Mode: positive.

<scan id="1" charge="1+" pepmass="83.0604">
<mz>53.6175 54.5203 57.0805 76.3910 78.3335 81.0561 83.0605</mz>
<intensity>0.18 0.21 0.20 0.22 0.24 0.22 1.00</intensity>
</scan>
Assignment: The ion is C4H7N2+. This scan alone may not settle the call. Some main peaks are unassigned, so the spectrum may be mixed. Eluted at 4.2 min. CE 53.

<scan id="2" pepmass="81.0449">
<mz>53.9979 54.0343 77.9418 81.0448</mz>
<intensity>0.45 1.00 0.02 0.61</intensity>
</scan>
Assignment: Ion C4H5N2+, likely [M+H]+ of C4H4N2; structure open. This scan alone may not settle the call. Eluted at 4.2 min. CE 53.
Peak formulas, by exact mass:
- 54.0343: C3H4N+ loss of HCN
- 81.0448: precursor
Candidates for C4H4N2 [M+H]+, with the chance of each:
- Pyrimidine, c1cncnc1: 30%
- Pyrazine, c1cnccn1: 14%
- Pyridazine, c1ccnnc1: 7%
- something else: 49%

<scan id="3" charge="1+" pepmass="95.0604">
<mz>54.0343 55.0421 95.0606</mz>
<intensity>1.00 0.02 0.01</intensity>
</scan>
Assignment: The ion is C5H7N2+. Eluted at 4.2 min. CE 53.
Peak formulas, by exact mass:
- 54.0343: C3H4N+ loss of C2H3N
- 95.0606: precursor

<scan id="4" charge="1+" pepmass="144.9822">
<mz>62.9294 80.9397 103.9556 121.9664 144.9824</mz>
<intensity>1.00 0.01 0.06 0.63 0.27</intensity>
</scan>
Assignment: Likely inorganic or metal-containing ion. Eluted at 4.2 min. CE 53.

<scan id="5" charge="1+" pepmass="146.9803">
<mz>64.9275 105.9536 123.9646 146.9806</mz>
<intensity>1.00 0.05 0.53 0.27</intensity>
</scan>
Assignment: Likely inorganic or metal-containing ion. Eluted at 4.2 min. CE 53.

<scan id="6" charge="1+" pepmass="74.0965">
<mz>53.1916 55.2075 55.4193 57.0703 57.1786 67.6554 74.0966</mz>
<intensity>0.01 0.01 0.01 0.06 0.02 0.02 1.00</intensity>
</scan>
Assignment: The ion is C4H12N+. This scan alone may not settle the call. Eluted at 4.2 min. CE 53.

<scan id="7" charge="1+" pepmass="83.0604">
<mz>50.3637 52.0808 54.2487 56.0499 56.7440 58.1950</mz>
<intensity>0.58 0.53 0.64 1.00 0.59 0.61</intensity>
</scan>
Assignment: The ion is C4H7N2+. This scan alone may not settle the call. Some main peaks are unassigned, so the spectrum may be mixed. Eluted at 4.2 min. CE 53.

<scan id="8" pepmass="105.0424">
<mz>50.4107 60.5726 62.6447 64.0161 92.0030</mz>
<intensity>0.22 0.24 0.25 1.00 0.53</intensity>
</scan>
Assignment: Tentative composition C4H6N2Na+. This ion alone may not settle the call. Some main peaks are unassigned, so the spectrum may be mixed. Eluted at 4.2 min. CE 53.

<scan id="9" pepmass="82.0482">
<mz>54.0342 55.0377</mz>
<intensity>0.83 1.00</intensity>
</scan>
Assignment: The ion is C4H5N2+. What was isolated is the M+1 isotope of that ion. Eluted at 4.2 min. CE 53.

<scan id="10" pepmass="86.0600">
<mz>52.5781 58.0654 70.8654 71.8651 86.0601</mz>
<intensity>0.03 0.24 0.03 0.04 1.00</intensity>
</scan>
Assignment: The ion is C4H8NO+. This scan alone may not settle the call. Eluted at 4.2 min. CE 53.
Peak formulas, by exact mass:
- 58.0654: C3H8N+ loss of CO
- 86.0601: precursor

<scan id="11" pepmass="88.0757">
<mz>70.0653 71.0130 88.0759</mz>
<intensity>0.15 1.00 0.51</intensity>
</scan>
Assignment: Ion C4H10NO+, likely [M+H]+ of C4H9NO; structure open. Some main peaks are unassigned, so the spectrum may be mixed. The spectrum may be mixed. Eluted at 4.2 min. CE 53.

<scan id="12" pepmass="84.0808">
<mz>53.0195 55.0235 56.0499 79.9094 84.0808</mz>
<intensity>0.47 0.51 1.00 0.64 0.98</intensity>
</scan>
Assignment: Ion C5H10N+, likely [M+H]+ of C5H9N; structure open. The spectrum may be mixed. Eluted at 4.3 min. CE 53.

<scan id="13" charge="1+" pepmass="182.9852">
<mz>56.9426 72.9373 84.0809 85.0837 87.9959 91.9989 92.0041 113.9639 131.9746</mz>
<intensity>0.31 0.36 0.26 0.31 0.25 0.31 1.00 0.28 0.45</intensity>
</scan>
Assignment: Likely inorganic or metal-containing ion. This scan alone may not settle the call. Eluted at 4.3 min. CE 53.

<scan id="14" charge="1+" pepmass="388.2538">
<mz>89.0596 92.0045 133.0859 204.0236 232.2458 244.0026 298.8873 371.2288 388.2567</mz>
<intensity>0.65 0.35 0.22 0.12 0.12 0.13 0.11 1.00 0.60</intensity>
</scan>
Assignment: Tentatively Octaethylene glycol, OCCOCCOCCOCCOCCOCCOCCOCCO (C16H34O9, [M+NH4]+). Class: Organooxygen compounds. Eluted at 4.3 min. CE 53.
Peak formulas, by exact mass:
- 89.0596: C4H9O2+
- 133.0859: C6H13O3+
- 371.2288: C16H35O9+ loss of NH3
- 388.2567: precursor
Candidates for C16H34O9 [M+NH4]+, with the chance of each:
- Octaethylene glycol, OCCOCCOCCOCCOCCOCCOCCOCCO: 52%
- something else: 48%

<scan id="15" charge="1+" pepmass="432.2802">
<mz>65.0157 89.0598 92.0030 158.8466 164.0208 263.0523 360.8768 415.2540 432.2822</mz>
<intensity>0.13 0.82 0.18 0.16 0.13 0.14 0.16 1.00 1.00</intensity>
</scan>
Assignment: [M+NH4]+ of C18H38O10, probably Nonaethylene glycol, OCCOCCOCCOCCOCCOCCOCCOCCOCCO. Class: Organooxygen compounds. This scan alone may not settle the call. Eluted at 4.3 min. CE 53.
Peak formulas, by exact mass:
- 89.0598: C4H9O2+ from *CCOCCO
- 415.2540: C18H39O10+ loss of NH3
- 432.2822: precursor
Candidates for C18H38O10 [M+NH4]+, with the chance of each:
- Nonaethylene glycol, OCCOCCOCCOCCOCCOCCOCCOCCOCCO: 81%
- something else: 19%

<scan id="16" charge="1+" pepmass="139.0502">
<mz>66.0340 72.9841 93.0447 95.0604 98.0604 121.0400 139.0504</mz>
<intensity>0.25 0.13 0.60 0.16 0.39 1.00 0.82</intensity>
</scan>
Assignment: [M+H]+ of C6H6N2O2; probably Urocanic acid, O=C(O)C=Cc1cnc[nH]1 or a near isomer. Eluted at 4.3 min. CE 53.
Peak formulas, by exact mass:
- 66.0340: C4H4N+ loss of C2H3NO2
- 93.0447: C5H5N2+ loss of CH2O2
- 95.0604: C5H7N2+ loss of CO2
- 121.0400: C6H5N2O+ loss of H2O
- 139.0504: precursor
Candidates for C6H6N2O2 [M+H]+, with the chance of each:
- Urocanic acid, O=C(O)C=Cc1cnc[nH]1: 40%
- something else: 60%

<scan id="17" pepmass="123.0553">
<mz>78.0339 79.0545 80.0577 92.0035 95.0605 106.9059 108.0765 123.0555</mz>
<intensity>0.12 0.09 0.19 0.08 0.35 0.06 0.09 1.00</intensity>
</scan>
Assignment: The ion is C6H7N2O+. The spectrum may be mixed. Eluted at 4.3 min. CE 53.

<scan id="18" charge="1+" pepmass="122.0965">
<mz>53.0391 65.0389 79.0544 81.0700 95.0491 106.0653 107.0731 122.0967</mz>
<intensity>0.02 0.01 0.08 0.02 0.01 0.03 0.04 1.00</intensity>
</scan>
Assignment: Tentatively 2,4,6-Trimethylpyridine, Cc1cc(C)nc(C)c1 (C8H11N, [M+H]+). Eluted at 4.3 min. CE 53.
Peak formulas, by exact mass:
- 53.0391: C4H5+ loss of C4H7N
- 65.0389: C5H5+ loss of C3H7N
- 79.0544: C6H7+ loss of C2H5N
- 81.0700: C6H9+ loss of C2H3N
- 106.0653: C7H8N+ loss of CH4
- 107.0731: C7H9N+•
- 122.0967: precursor
Candidates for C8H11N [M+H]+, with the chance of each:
- 2,4,6-Trimethylpyridine, Cc1cc(C)nc(C)c1: 51%
- 2,3,6-trimethylpyridine, Cc1ccc(C)c(C)n1: 6%
- something else: 43%

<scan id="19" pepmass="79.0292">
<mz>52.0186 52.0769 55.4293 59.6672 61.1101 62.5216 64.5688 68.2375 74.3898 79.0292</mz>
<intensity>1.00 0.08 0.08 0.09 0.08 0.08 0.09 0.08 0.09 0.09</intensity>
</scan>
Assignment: Ion C4H3N2+, likely [M+H]+ of C4H2N2; structure open. This scan alone may not settle the call. Eluted at 4.3 min. CE 53.
Peak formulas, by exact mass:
- 52.0186: C3H2N+ loss of HCN
- 79.0292: precursor
Candidates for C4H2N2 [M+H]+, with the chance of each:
- fumaronitrile, N#CC=CC#N: 33%
- something else: 67%

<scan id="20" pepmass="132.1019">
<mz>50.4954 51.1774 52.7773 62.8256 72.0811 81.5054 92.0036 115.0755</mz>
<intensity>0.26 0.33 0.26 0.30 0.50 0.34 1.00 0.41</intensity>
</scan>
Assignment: The ion is C6H14NO2+. Some main peaks are unassigned, so the spectrum may be mixed. Eluted at 4.3 min. CE 53.

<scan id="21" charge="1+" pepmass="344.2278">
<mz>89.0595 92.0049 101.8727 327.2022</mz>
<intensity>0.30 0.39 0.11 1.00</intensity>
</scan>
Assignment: [M+NH4]+ of C14H30O8, probably heptaethylene glycol, OCCOCCOCCOCCOCCOCCOCCO. This scan alone may not settle the call. Eluted at 4.3 min. CE 53.
Peak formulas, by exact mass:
- 89.0595: C4H9O2+ from *CCOCCO
- 327.2022: C14H31O8+ loss of NH3
Candidates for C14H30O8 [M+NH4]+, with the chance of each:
- heptaethylene glycol, OCCOCCOCCOCCOCCOCCOCCO: 81%
- something else: 19%

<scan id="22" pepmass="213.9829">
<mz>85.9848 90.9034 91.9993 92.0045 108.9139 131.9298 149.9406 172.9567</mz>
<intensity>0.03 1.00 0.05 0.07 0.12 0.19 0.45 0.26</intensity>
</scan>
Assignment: Likely inorganic or metal-containing ion. Eluted at 4.3 min. CE 53.

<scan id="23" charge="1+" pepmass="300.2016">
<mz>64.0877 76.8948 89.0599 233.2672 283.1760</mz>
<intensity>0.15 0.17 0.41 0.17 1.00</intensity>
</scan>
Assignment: [M+NH4]+ of C12H26O7, probably Hexaethylene glycol, OCCOCCOCCOCCOCCOCCO. This scan alone may not settle the call. Eluted at 4.4 min. CE 53.
Peak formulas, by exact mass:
- 89.0599: C4H9O2+ from *CCOCCO
- 283.1760: C12H27O7+ loss of NH3
Candidates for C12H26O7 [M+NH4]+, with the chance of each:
- Hexaethylene glycol, OCCOCCOCCOCCOCCOCCO: 71%
- something else: 29%

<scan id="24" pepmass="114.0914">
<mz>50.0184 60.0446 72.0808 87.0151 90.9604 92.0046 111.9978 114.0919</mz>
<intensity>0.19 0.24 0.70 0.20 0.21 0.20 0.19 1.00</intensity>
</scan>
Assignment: Tentative composition C6H12NO+. Eluted at 4.4 min. CE 53.

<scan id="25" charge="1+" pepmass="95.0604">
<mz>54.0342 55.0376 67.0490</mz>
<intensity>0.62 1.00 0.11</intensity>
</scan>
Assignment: Tentative composition C5H7N2+. Some main peaks are unassigned, so the spectrum may be mixed. Eluted at 4.4 min. CE 53.

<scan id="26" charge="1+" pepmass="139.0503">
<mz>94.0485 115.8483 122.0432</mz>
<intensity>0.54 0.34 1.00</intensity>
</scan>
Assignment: The ion is C6H7N2O2+. This scan alone may not settle the call. Some main peaks are unassigned, so the spectrum may be mixed. Eluted at 4.4 min. CE 53.

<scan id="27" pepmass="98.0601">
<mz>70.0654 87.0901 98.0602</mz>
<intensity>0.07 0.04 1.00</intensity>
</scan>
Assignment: The ion is C5H8NO+. This scan alone may not settle the call. Eluted at 4.5 min. CE 53.
Peak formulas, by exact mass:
- 70.0654: C4H8N+ loss of CO
- 98.0602: precursor
Candidates, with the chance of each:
- 2,5-Dimethyloxazole, Cc1cnc(C)o1 as [M+H]+: 8%
- Proline, O=C(O)C1CCCN1 as [M+H-H2O]+: 3%
- 1-ethenyl-3-methylaziridin-2-one, C=CN1C(=O)C1C as [M+H]+: 3%
- something else: 86%

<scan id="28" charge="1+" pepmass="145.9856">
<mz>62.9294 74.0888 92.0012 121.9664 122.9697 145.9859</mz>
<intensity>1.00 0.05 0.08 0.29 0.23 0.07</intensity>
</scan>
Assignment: Likely inorganic or metal-containing ion. Eluted at 4.5 min. CE 53.

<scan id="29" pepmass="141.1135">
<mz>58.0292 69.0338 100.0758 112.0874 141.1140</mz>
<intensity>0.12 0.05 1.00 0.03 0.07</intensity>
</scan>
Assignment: Tentative composition C6H13N4+. Eluted at 4.5 min. CE 53.

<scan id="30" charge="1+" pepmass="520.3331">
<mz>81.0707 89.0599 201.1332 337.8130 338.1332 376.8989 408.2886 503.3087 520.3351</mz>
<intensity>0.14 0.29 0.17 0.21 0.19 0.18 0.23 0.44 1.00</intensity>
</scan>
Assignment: Tentative composition C22H50NO12+. This scan alone may not settle the call. Eluted at 4.5 min. CE 53.

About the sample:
Acquired on: Thermo Q Exactive Orbitrap
Study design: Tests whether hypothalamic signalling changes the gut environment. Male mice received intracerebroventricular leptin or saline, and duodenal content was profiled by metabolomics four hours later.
This injection: run type: blank
Study: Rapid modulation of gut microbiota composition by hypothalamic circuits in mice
